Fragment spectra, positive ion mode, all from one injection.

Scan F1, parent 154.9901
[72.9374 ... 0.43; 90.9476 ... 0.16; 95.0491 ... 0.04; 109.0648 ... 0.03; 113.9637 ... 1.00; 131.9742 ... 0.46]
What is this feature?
Likely inorganic or metal-containing ion. Estimated probability 0.80. Observed at 4 s.

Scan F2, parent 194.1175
[58.0656 ... 0.20 [C3H8N+]; 107.0493 ... 0.02 [C7H7O+]; 135.0441 ... 0.55 [C8H7O2+]; 194.1176 ... 1.00 [C11H16NO2+ (precursor)]]
Which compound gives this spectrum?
Tentatively (4-carboxyphenyl)methyl-trimethylazanium, C[N+](C)(C)Cc1ccc(C(=O)O)cc1 (C11H16NO2, [M]+). Estimated probability 0.58. Observed at 3 s.
Ranked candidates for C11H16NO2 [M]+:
- (4-carboxyphenyl)methyl-trimethylazanium, C[N+](C)(C)Cc1ccc(C(=O)O)cc1 (58%)
- (3-carboxyphenyl)methyl-trimethylazanium, C[N+](C)(C)Cc1cccc(C(=O)O)c1 (6%)
- none of these (36%)

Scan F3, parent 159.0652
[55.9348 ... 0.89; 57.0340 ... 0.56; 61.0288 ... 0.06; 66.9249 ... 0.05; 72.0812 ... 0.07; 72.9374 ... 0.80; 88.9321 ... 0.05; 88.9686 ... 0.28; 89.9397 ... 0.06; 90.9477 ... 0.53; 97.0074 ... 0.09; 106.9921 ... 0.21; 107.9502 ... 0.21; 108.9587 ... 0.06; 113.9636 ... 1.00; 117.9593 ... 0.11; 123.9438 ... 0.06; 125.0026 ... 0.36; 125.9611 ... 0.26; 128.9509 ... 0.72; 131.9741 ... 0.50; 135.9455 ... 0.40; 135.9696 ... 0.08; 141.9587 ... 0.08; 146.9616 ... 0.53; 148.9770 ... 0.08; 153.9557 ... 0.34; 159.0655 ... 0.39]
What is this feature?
Best ion formula, uncertain: C7H11O4+. A better scan would help confirm this. Some main peaks are unassigned, so the spectrum may be mixed. Observed at 3 s.

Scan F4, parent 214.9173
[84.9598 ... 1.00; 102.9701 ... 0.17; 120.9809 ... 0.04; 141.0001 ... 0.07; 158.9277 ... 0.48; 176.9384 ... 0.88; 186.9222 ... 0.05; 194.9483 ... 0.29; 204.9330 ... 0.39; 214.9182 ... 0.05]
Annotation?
Likely inorganic or metal-containing ion. Estimated probability 0.80. Observed at 5 s.

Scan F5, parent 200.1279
[70.0652 ... 0.05 [C4H8N+]; 72.0809 ... 0.23 [C4H10N+]; 84.0807 ... 0.12 [C5H10N+]; 110.0599 ... 0.03 [C6H8NO+]; 114.8931 ... 0.19; 116.8909 ... 0.28; 142.0863 ... 0.04 [C7H12NO2+]; 182.1173 ... 0.25 [C10H16NO2+]; 200.1268 ... 1.00 [C10H18NO3+ (precursor)]]
Annotation?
Ion formula C10H18NO3+; adduct and structure open. Possibly formed in the source. Estimated probability 1.00. Observed at 14 s.

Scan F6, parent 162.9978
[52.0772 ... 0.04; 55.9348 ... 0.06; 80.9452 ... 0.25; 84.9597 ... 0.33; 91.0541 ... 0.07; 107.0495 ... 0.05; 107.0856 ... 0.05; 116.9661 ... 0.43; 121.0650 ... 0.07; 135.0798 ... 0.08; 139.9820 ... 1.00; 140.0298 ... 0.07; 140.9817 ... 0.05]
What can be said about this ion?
Likely inorganic or metal-containing ion. Estimated probability 0.80. Observed at 5 s.

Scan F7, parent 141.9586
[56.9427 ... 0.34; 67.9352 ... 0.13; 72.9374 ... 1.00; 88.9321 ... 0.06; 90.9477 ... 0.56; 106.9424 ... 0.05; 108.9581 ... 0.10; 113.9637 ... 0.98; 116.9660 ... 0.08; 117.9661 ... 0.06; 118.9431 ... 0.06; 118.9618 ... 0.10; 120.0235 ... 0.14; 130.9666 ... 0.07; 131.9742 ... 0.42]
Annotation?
Likely inorganic or metal-containing ion. Estimated probability 0.80. Observed at 3 s.

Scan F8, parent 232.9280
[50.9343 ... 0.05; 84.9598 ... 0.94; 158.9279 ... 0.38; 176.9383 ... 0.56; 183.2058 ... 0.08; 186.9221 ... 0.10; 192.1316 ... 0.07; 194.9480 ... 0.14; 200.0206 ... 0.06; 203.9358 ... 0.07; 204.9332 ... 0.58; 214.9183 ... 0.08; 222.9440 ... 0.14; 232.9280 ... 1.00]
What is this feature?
Likely inorganic or metal-containing ion. Estimated probability 0.80. Observed at 6 s.

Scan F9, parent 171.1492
[55.0547 ... 0.03; 72.0447 ... 0.54 [C3H6NO+]; 72.9372 ... 0.03; 83.0857 ... 0.12 [C6H11+]; 83.9339 ... 0.03; 89.0710 ... 0.88 [C3H9N2O+]; 89.9397 ... 0.12; 107.9501 ... 0.05; 125.9608 ... 0.11; 128.9515 ... 0.03; 130.9661 ... 0.28; 139.0388 ... 0.04; 143.0857 ... 0.04; 148.0186 ... 0.04; 148.9772 ... 0.78; 171.1493 ... 1.00 [C9H19N2O+ (precursor)]]
What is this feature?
Tentatively 3-Cyclohexyl-1,1-dimethylurea, CN(C)C(=O)NC1CCCCC1 (C9H18N2O, [M+H]+). Estimated probability 0.60. Observed at 4 s.
Ranked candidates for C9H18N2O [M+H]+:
- 3-Cyclohexyl-1,1-dimethylurea, CN(C)C(=O)NC1CCCCC1 (60%)
- none of these (40%)

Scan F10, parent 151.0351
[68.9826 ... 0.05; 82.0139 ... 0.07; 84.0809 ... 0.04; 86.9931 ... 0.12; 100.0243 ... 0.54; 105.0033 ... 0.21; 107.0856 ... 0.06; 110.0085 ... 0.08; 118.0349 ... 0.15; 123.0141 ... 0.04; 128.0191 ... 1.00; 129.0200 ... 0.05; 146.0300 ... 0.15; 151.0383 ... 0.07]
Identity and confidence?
Likely magnesium adduct ion: MgC5H7N2O2+. Estimated probability 0.79. Observed at 13 s.

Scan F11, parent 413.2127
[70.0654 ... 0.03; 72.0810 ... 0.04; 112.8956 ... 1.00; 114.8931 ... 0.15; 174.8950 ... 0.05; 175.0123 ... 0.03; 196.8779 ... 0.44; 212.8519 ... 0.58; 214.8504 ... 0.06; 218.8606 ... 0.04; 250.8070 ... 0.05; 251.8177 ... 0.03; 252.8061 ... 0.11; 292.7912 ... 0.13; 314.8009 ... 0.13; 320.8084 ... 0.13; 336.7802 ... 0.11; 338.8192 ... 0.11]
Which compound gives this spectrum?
Ion formula C16H33N2O10+; adduct and structure open. A better scan would help confirm this. Some main peaks are unassigned, so the spectrum may be mixed. Observed at 14 s.

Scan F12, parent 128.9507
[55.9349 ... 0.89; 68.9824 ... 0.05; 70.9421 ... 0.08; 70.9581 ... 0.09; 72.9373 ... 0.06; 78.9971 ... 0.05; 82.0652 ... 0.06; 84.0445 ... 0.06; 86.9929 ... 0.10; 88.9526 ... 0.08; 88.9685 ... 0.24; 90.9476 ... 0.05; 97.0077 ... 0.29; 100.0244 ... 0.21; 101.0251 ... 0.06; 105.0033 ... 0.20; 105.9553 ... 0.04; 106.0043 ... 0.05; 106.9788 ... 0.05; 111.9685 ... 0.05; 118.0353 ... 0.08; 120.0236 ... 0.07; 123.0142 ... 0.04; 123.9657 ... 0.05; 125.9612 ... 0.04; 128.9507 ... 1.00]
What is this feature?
Likely inorganic or metal-containing ion. Estimated probability 0.80. Observed at 12 s.

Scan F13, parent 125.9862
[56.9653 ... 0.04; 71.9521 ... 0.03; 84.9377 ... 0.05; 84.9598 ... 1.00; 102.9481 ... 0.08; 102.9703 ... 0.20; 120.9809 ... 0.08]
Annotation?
Likely calcium adduct ion: CaC3H4NO2+. Estimated probability 0.65. Observed at 3 s.

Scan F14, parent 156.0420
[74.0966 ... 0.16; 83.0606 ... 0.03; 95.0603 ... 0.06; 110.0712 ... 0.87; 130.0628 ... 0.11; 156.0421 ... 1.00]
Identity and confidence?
Likely inorganic or metal-containing ion. A better scan would help confirm this. Estimated probability 0.78. Observed at 13 s.

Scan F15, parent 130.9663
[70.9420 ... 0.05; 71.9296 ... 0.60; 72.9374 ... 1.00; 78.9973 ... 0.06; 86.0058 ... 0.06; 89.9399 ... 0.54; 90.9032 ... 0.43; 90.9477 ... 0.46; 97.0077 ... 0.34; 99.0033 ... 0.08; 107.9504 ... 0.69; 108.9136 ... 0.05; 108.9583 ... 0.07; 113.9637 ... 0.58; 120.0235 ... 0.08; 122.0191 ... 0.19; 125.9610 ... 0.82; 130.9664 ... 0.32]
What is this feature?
Likely iron adduct ion: FeC2H5NO2+. Estimated probability 0.97. Observed at 4 s.

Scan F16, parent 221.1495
[70.0654 ... 0.06 [C4H8N+]; 72.0810 ... 0.92 [C4H10N+]; 74.0170 ... 0.03; 84.9114 ... 0.15; 86.0965 ... 0.90 [C5H12N+]; 107.8579 ... 0.03; 119.1509 ... 0.04; 124.9709 ... 0.04; 154.9078 ... 0.04; 162.9557 ... 1.00; 168.1015 ... 0.09 [C9H14NO2+]; 185.1283 ... 0.06 [C9H17N2O2+]; 186.1125 ... 0.22 [C9H16NO3+]; 186.1286 ... 0.04; 204.1238 ... 0.15 [C9H18NO4+]; 221.1491 ... 0.20 [C9H21N2O4+ (precursor)]]
Annotation?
C9H21N2O4+; most likely C9H20N2O4 as [M+H]+. No structure assigned. Estimated probability 0.75. Observed at 14 s.
Ranked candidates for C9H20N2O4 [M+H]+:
- NCCCCNCC(=O)C(O)C(O)CO (in silico) (13%)
- NCCCCNC(=O)CC(O)C(O)CO (in silico) (3%)
- none of these (84%)

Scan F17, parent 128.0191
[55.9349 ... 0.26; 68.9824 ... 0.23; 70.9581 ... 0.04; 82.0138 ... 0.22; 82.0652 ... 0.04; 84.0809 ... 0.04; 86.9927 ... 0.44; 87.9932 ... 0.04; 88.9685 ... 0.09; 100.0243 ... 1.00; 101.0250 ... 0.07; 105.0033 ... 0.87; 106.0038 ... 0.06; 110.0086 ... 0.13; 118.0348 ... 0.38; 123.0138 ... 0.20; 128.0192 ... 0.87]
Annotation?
Likely magnesium adduct ion: MgC3H6NO3+. Estimated probability 0.73. Observed at 13 s.

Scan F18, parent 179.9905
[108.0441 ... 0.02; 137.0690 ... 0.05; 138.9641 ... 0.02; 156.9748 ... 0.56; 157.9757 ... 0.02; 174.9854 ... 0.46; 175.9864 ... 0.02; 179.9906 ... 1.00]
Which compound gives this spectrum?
Likely inorganic or metal-containing ion. Estimated probability 0.80. Observed at 14 s.

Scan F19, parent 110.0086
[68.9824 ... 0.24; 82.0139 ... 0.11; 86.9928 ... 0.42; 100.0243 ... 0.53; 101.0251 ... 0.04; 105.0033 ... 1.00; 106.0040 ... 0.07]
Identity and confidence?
Likely magnesium adduct ion: MgC3H4NO2+. Estimated probability 0.96. Observed at 13 s.

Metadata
Sample origin: Homo sapiens
Mass spectrometer: Q Exactive
Preparation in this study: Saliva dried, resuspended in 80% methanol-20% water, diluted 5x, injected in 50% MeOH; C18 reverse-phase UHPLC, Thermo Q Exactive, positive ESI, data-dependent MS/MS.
Study design: Untargeted LC-MS/MS of saliva from adults with a range of depressive symptoms, lean to obese, to link the oral microbiome and metabolome with obesity, depressive symptoms and inflammation. Saliva was collected at five times across one day. Water blanks and standard mixes were run alongside.
Extract: 80% methanol
Time: waking
Material: saliva
Data set: SEED - Saliva Dataset
